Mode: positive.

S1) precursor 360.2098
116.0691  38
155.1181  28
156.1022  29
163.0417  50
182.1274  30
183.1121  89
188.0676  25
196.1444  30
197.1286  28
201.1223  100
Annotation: Small ions: 156.1022 C8H14NO2+, 155.1181 C8H15N2O+. RT 2.3 min.

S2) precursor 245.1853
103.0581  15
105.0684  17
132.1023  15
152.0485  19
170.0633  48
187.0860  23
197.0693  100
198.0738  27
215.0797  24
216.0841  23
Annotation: Small ions: 132.1023 C6H14NO2+. RT 2.3 min.

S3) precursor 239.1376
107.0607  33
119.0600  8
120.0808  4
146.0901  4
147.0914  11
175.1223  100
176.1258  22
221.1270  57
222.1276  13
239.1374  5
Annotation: Mass differences fit H2O to 221.1270, CH2O2 + H2O to 175.1223. Small ions: 147.0914 C9H11N2+, 119.0600 C7H7N2+. RT 2.3 min.

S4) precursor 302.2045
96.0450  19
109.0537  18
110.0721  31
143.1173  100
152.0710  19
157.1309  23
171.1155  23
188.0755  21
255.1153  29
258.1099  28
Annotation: Small ions: 96.0450 C5H6NO+. RT 2.4 min.

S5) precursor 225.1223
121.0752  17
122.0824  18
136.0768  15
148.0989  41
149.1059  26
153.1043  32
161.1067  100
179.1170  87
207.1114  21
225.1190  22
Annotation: C11H17N2O3+; most likely C11H16N2O3 as [M+H]+. No structure assigned. (p = 0.82). RT 2.5 min.
Fragment ions: 121.0752: C7H9N2+; 148.0989: C9H12N2+•; 161.1067: C10H13N2+ loss of CH2O2 + H2O; 179.1170: C10H15N2O+ loss of CH2O2

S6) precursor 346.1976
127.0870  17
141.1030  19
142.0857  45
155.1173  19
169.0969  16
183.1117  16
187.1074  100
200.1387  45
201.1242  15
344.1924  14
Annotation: Small ions: 141.1030 C7H13N2O+, 127.0870 C6H11N2O+. RT 2.5 min.

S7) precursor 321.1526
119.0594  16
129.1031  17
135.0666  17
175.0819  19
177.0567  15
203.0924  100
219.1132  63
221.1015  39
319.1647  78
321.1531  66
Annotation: Small ions: 129.1031 C6H13N2O+, 119.0594 C7H7N2+. RT 2.5 min.

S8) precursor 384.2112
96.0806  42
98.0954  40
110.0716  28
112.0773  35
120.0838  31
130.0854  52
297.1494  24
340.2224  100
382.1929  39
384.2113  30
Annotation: Mass differences fit CO2 to 340.2224. Small ions: 96.0806 C6H10N+. Formula candidates: C18H30N3O6+ (score 0.12, explains 61%). RT 2.5 min.

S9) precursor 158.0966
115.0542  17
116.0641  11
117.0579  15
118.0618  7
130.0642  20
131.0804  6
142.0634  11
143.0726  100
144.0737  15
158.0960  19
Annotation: C11H12N+; most likely C11H11N as [M+H]+. No structure assigned. This scan alone may not settle the call. (p = 0.81). RT 2.6 min.
Fragment ions: 115.0542: C9H7+ loss of C2H5N; 117.0579: C8H7N+•; 130.0642: C9H8N+ loss of C2H4; 143.0726: C10H9N+•; 158.0960: C11H12N+ (precursor)
Possible structures for C11H11N [M+H]+ (probability): 0.21 2,6-Dimethylquinoline, Cc1ccc2nc(C)ccc2c1; 0.79 other

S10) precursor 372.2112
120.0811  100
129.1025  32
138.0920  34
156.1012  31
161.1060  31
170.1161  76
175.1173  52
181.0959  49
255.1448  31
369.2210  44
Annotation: Small ions: 138.0920 C8H12NO+, 129.1025 C6H13N2O+, 120.0811 C8H10N+. Possible markers: 120.0811 (phenylalanine immonium). RT 2.7 min.

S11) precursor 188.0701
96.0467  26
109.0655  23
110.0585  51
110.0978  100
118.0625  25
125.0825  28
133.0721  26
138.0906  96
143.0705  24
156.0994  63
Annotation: Ion formula probably C11H10NO2+. This scan alone may not settle the call. Much of the strong signal is not assigned to this ion. RT 2.7 min.

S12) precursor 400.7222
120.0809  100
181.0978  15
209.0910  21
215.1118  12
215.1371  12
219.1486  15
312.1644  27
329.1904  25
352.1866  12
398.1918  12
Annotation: Small ions: 120.0809 C8H10N+. Possible markers: 120.0809 (phenylalanine immonium). RT 2.7 min.

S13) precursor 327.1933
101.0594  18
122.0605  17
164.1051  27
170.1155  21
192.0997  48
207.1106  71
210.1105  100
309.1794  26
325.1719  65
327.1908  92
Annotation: Small ions: 122.0605 C7H8NO+. RT 2.7 min.

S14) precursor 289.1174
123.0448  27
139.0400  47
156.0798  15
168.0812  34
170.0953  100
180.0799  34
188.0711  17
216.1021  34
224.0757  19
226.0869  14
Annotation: C15H17N2O4+; most likely C15H16N2O4 as [M+H]+. No structure assigned. (p = 0.83). RT 2.7 min.
Fragment ions: 123.0448: C7H7O2+; 156.0798: C11H10N+; 168.0812: C12H10N+; 180.0799: C13H10N+; 188.0711: C11H10NO2+; 216.1021: C13H14NO2+ loss of C2H3NO2; 226.0869: C14H12NO2+ loss of CH5NO2
Possible structures for C15H16N2O4 [M+H]+ (probability): 0.19 O=C(O)CCC1NC(C(=O)O)Cc2c1[nH]c1ccccc21; 0.04 O=C(O)CCC1(C(=O)O)NCCc2c1[nH]c1ccccc21; 0.77 other

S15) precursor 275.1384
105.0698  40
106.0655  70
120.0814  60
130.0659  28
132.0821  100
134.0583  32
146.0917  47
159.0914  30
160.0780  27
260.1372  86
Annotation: Ion formula probably C15H19N2O3+. RT 2.8 min.

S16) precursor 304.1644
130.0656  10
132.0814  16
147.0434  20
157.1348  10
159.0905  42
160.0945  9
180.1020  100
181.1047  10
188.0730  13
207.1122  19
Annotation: C16H22N3O3+; most likely C16H21N3O3 as [M+H]+. No structure assigned. Likely class: Carboxylic acids and derivatives. (p = 0.86). RT 2.8 min.
Fragment ions: 130.0656: C9H8N+; 132.0814: C9H10N+; 147.0434: C9H7O2+; 180.1020: C10H14NO2+; 207.1122: C11H15N2O2+ loss of C5H7NO
Possible structures for C16H21N3O3 [M+H]+ (probability): 0.21 tryptophylvaline, CC(C)C(NC(=O)C(N)Cc1c[nH]c2ccccc12)C(=O)O; 0.06 Val-trp, CC(C)C(N)C(=O)NC(Cc1c[nH]c2ccccc12)C(=O)O; 0.73 other

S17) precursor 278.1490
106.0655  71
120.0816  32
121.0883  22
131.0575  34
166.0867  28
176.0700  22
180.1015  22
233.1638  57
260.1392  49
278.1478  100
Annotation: Mass differences fit H2O to 260.1392. Small ions: 120.0816 C8H10N+, 106.0655 C7H8N+. Possible markers: 120.0816 (phenylalanine immonium). RT 2.8 min.

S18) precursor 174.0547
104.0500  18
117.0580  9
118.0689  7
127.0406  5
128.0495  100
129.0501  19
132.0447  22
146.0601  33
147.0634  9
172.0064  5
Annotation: Tentatively (2-oxo-2,3-dihydro-1H-indol-3-yl)acetic acid, O=C(O)CC1C(O)=Nc2ccccc21 (C10H9NO3, [M+H-H2O]+). This ion alone may not settle the call. (p = 0.52). RT 2.9 min.
Fragment ions: 104.0500: C7H6N+ loss of C3H2O2; 128.0495: C9H6N+ loss of CH2O2; 132.0447: C8H6NO+ loss of C2H2O; 146.0601: C9H8NO+ loss of CO

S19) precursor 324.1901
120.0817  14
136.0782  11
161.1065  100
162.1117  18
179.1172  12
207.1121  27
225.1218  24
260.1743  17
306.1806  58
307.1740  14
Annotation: Ion formula probably C16H26N3O4+. (p = 0.68). RT 2.9 min.
Fragment ions: 120.0817: C8H10N+; 161.1065: C10H13N2+; 179.1172: C10H15N2O+; 207.1121: C11H15N2O2+; 260.1743: C15H22N3O+ loss of CH2O2 + H2O; 306.1806: C16H24N3O3+ loss of H2O

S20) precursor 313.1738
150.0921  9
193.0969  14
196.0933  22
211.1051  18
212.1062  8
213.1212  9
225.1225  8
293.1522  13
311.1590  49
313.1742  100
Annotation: Ion formula probably C15H25N2O5+. This ion alone may not settle the call. RT 2.9 min.

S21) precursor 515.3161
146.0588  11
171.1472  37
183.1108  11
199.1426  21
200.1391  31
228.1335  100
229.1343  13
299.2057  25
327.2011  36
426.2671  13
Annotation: C23H43N6O7+; most likely C23H42N6O7 as [M+H]+. No structure assigned. (p = 0.87). RT 2.9 min.
Fragment ions: 146.0588: C7H6N4+•; 183.1108: C7H13N5O+•; 200.1391: C9H18N3O2+; 228.1335: C10H18N3O3+; 327.2011: C15H27N4O4+
Possible structures for C23H42N6O7 [M+H]+ (probability): 0.17 CC(NC(=O)C(NC(=O)CNC(=O)C(C)NC(=O)C(NC(=O)C(N)C(C)C)C(C)C)C(C)C)C(=O)O (in silico); 0.83 other

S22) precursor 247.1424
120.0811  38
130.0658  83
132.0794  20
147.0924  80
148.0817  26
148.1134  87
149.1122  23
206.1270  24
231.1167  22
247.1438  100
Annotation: Small ions: 120.0811 C8H10N+. Possible markers: 120.0811 (phenylalanine immonium). RT 3.0 min.

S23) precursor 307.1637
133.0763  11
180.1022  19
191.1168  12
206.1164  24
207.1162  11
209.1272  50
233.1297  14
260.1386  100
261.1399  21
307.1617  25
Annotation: Small ions: 133.0763 C8H9N2+. RT 3.0 min.

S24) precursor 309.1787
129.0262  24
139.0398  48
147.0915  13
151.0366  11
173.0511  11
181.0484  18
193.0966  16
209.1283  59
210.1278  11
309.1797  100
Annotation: C16H25N2O4+; most likely C16H24N2O4 as [M+H]+. No structure assigned. This scan alone may not settle the call. (p = 0.73). RT 3.1 min.
Fragment ions: 139.0398: C7H7O3+; 147.0915: C9H11N2+; 181.0484: C9H9O4+; 193.0966: C10H13N2O2+; 209.1283: C11H17N2O2+; 210.1278: C15H16N+ loss of CH9NO4; 309.1797: C16H25N2O4+ (precursor)

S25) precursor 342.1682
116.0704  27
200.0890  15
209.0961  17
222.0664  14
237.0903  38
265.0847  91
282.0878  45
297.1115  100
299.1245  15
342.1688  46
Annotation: The ion is C20H24NO4+. (p = 1.00). RT 3.1 min.
Fragment ions: 116.0704: C5H10NO2+; 209.0961: C15H13O+; 222.0664: C15H10O2+•; 237.0903: C16H13O2+; 265.0847: C17H13O3+ loss of C3H11NO; 282.0878: C17H14O4+•; 297.1115: C18H17O4+ loss of C2H7N; 342.1688: C20H24NO4+ (precursor)
Possible structures for C20H23NO4 [M+H]+ (probability): 0.30 Magnoflorine, COc1cc2c3c(c1[O-])-c1c(ccc(OC)c1O)CC3[N+](C)(C)CC2; 0.70 other

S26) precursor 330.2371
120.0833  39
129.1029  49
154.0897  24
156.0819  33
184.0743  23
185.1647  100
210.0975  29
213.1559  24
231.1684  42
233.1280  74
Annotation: Ion formula probably C16H32N3O4+. This scan alone may not settle the call. Much of the strong signal is not assigned to this ion. RT 3.1 min.

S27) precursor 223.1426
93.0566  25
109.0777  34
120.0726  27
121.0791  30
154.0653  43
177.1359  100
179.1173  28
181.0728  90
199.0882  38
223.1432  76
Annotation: The ion is C12H19N2O2+. This scan alone may not settle the call. Much of the strong signal is not assigned to this ion. RT 3.1 min.

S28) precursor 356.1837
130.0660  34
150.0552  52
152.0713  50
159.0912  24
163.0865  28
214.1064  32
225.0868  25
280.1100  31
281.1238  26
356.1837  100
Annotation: Ion formula probably C21H26NO4+. (p = 0.81). RT 3.1 min.
Fragment ions: 130.0660: C9H8N+; 150.0552: C8H8NO2+; 152.0713: C8H10NO2+; 214.1064: C10H16NO4+; 280.1100: C18H16O3+•; 356.1837: C21H26NO4+ (precursor)

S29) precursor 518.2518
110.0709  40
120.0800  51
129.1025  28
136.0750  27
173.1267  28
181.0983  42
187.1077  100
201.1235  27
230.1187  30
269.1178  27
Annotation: Small ions: 129.1025 C6H13N2O+, 120.0800 C8H10N+, 110.0709 C5H8N3+. Possible markers: 120.0800 (phenylalanine immonium), 110.0709 (histidine immonium). RT 3.1 min.

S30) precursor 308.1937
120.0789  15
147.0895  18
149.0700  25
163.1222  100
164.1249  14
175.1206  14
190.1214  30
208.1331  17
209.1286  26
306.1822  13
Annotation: No annotation. RT 3.2 min.

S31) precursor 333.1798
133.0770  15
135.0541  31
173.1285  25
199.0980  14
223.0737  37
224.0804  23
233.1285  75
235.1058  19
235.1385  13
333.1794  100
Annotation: C18H25N2O4+; most likely C18H24N2O4 as [M+H]+. No structure assigned. RT 3.2 min.

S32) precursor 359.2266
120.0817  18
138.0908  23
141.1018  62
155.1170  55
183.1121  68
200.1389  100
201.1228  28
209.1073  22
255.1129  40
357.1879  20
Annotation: [M+H]+ of C16H30N4O5; a weak lead is Asn-Ile-Leu, CCC(C)C(NC(=O)C(N)CC(N)=O)C(=O)NC(CC(C)C)C(=O)O or something close to it. (p = 0.51). RT 3.4 min.
Fragment ions: 120.0817: C8H10N+; 138.0908: C8H12NO+; 141.1018: C7H13N2O+; 155.1170: C8H15N2O+; 183.1121: C9H15N2O2+; 200.1389: C9H18N3O2+; 201.1228: C9H17N2O3+

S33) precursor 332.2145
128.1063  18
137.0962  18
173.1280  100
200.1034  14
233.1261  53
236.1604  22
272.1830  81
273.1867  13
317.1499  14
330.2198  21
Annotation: Unassigned. RT 3.4 min.

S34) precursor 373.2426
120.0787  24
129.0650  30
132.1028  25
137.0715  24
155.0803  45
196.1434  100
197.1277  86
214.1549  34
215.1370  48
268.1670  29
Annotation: C17H33N4O5+; most likely C17H32N4O5 as [M+H]+. No structure assigned. This scan alone may not settle the call. (p = 0.81). RT 3.4 min.
Fragment ions: 129.0650: C5H9N2O2+; 132.1028: C6H14NO2+; 137.0715: C7H9N2O+; 196.1434: C10H18N3O+; 197.1277: C10H17N2O2+; 214.1549: C10H20N3O2+

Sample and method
Organism or sample type: Homo sapiens
Instrument: maXis
Method: aqueous extract, maXis
Material: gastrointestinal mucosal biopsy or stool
Study: Human dataset
